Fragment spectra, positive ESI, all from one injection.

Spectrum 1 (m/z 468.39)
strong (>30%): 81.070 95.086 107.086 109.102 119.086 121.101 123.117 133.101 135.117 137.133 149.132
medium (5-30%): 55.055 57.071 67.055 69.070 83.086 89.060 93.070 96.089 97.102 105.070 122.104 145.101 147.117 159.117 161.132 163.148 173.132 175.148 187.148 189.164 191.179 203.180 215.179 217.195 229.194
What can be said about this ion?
Ion formula probably C32H51O2+. What was isolated is the M+1 isotope of that ion. Elutes at 8.5 min.

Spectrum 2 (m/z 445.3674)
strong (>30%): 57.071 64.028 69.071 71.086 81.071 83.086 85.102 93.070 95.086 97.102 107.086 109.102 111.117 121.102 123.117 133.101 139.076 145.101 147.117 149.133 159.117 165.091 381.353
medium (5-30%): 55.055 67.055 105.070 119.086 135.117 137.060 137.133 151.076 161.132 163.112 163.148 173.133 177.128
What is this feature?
Small ions: 173.133 C13H17+, 165.091 C10H13O2+, 163.148 C12H19+, 163.112 C11H15O+, 161.132 C12H17+, 159.117 C12H15+, 149.133 C11H17+, 147.117 C11H15+, 145.101 C11H13+, 139.076 C8H11O2+, 137.133 C10H17+, 135.117 C10H15+, 123.117 C9H15+, 119.086 C9H11+, 111.117 C8H15+, 109.102 C8H13+, 107.086 C8H11+, 105.070 C8H9+, 97.102 C7H13+, 95.086 C7H11+, 93.070 C7H9+, 85.102 C6H13+, 83.086 C6H11+, 81.071 C6H9+. Formula: undetermined. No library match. Elutes at 8.4 min.

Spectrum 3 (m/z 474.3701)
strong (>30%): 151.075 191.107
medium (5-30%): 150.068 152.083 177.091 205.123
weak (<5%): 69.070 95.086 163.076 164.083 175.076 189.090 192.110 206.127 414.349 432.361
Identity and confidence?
Formula: undetermined. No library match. Elutes at 8.5 min.

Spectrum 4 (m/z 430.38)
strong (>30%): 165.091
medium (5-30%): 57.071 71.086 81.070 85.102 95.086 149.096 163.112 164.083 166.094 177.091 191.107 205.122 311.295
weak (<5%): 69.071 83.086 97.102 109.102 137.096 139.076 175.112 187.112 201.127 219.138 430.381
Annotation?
Small ions: 163.112 C11H15O+, 149.096 C10H13O+, 95.086 C7H11+, 85.102 C6H13+, 81.070 C6H9+. Formula: undetermined. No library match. Elutes at 8.4 min.

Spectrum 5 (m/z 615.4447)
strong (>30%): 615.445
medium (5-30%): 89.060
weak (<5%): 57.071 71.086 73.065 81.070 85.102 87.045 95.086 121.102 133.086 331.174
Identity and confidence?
Small ions: 95.086 C7H11+, 89.060 C4H9O2+, 87.045 C4H7O2+, 85.102 C6H13+, 81.070 C6H9+, 73.065 C4H9O+, 71.086 C5H11+. Formula: undetermined. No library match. Elutes at 8.5 min.

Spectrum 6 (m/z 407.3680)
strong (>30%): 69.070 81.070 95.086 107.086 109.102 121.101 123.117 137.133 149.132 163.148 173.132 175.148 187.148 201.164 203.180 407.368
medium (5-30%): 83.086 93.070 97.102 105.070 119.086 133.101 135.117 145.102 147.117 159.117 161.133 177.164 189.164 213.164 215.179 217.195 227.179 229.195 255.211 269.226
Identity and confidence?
Small ions: 173.132 C13H17+, 163.148 C12H19+, 161.133 C12H17+, 159.117 C12H15+, 149.132 C11H17+, 147.117 C11H15+, 145.102 C11H13+, 137.133 C10H17+, 135.117 C10H15+, 123.117 C9H15+, 119.086 C9H11+, 109.102 C8H13+, 107.086 C8H11+, 105.070 C8H9+, 97.102 C7H13+, 95.086 C7H11+, 93.070 C7H9+, 83.086 C6H11+, 81.070 C6H9+, 69.070 C5H9+. Formula: undetermined. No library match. Elutes at 8.4 min.

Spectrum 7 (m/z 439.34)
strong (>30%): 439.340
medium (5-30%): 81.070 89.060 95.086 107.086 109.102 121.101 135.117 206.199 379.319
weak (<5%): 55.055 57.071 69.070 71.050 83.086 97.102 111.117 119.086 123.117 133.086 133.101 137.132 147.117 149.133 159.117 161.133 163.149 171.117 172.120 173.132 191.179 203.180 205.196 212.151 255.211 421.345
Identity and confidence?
Small ions: 172.120 C6H14N5O+, 171.117 C13H15+, 163.149 C12H19+, 161.133 C12H17+, 159.117 C12H15+, 149.133 C11H17+, 147.117 C11H15+, 137.132 C10H17+, 135.117 C10H15+, 123.117 C9H15+, 119.086 C9H11+, 111.117 C8H15+, 109.102 C8H13+, 107.086 C8H11+, 97.102 C7H13+, 95.086 C7H11+, 89.060 C4H9O2+, 83.086 C6H11+, 81.070 C6H9+, 71.050 C4H7O+, 69.070 C5H9+. Formula: undetermined. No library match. Elutes at 8.5 min.

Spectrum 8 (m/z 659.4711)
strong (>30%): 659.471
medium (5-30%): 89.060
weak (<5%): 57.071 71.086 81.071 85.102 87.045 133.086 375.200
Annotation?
Small ions: 89.060 C4H9O2+. Formula: undetermined. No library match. Elutes at 8.5 min.

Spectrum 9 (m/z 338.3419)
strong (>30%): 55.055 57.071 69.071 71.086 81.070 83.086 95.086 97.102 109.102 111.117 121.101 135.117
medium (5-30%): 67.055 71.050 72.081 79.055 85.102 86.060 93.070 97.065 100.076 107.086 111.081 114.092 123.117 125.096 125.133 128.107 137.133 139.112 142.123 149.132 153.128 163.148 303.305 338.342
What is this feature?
Small ions: 153.128 C10H17O+, 142.123 C8H16NO+, 139.112 C9H15O+, 137.133 C10H17+, 135.117 C10H15+, 128.107 C7H14NO+, 125.133 C9H17+, 125.096 C8H13O+, 123.117 C9H15+, 114.092 C6H12NO+, 111.117 C8H15+, 111.081 C7H11O+, 109.102 C8H13+, 107.086 C8H11+, 100.076 C5H10NO+, 97.102 C7H13+, 97.065 C6H9O+, 95.086 C7H11+, 93.070 C7H9+, 86.060 C4H8NO+, 85.102 C6H13+, 83.086 C6H11+, 81.070 C6H9+, 71.050 C4H7O+. Formula: undetermined. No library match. Elutes at 8.4 min.

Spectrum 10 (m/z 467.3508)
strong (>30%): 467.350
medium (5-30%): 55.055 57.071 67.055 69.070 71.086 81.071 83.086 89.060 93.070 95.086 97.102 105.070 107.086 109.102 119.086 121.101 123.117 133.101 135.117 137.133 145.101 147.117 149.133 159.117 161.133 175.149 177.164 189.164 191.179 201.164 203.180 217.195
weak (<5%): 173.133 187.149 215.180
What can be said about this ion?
Small ions: 173.133 C13H17+, 161.133 C12H17+, 159.117 C12H15+, 149.133 C11H17+, 147.117 C11H15+, 145.101 C11H13+, 137.133 C10H17+, 135.117 C10H15+, 123.117 C9H15+, 119.086 C9H11+, 109.102 C8H13+, 107.086 C8H11+, 105.070 C8H9+, 97.102 C7H13+, 95.086 C7H11+, 93.070 C7H9+, 89.060 C4H9O2+, 83.086 C6H11+, 69.070 C5H9+. Formula: undetermined. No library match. Elutes at 8.4 min.

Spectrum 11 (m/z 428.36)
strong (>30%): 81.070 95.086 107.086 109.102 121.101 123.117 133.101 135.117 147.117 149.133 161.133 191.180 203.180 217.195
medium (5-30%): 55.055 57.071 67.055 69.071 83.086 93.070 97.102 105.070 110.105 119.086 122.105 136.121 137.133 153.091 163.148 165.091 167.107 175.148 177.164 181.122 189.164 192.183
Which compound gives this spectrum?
Ion formula probably C29H47O2+. What was isolated is the M+1 isotope of that ion. Elutes at 8.5 min.

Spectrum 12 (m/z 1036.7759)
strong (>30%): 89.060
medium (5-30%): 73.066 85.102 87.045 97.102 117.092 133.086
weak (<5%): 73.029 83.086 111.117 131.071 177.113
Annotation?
Small ions: 117.092 C6H13O2+. Formula: undetermined. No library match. Elutes at 8.6 min.

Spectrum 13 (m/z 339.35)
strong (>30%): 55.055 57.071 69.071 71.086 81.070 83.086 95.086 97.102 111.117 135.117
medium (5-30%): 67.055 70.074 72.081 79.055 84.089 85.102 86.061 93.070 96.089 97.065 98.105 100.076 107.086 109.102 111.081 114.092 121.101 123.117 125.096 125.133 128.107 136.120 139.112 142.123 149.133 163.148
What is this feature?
Small ions: 139.112 C9H15O+, 135.117 C10H15+, 128.107 C7H14NO+, 125.133 C9H17+, 125.096 C8H13O+, 123.117 C9H15+, 114.092 C6H12NO+, 111.117 C8H15+, 111.081 C7H11O+, 109.102 C8H13+, 107.086 C8H11+, 100.076 C5H10NO+, 97.102 C7H13+, 97.065 C6H9O+, 95.086 C7H11+, 93.070 C7H9+, 86.061 C4H8NO+, 85.102 C6H13+, 83.086 C6H11+, 81.070 C6H9+, 79.055 C6H7+. Formula: undetermined. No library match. Elutes at 8.4 min.

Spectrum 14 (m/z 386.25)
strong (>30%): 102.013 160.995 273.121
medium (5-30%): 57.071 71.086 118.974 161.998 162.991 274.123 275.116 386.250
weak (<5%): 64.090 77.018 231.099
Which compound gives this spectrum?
Ion formula probably C19H37N4S2+. What was isolated is the M+1 isotope of that ion. Elutes at 8.5 min.

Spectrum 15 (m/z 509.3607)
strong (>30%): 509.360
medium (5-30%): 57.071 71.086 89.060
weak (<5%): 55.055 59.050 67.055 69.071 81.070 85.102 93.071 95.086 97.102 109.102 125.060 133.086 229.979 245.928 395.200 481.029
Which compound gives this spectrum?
Small ions: 125.060 C7H9O2+, 109.102 C8H13+, 97.102 C7H13+, 89.060 C4H9O2+, 85.102 C6H13+, 81.070 C6H9+, 71.086 C5H11+, 69.071 C5H9+. Formula: undetermined. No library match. Elutes at 8.5 min.

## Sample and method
Species: Euphorbiaceae
Mass spectrometer: Q-Exactive Plus
Preparation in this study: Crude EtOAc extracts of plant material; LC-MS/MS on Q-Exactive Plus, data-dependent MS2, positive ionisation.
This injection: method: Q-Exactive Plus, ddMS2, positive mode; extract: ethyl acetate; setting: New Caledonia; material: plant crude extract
Project: New Caledonian Euphorbiaceae part2
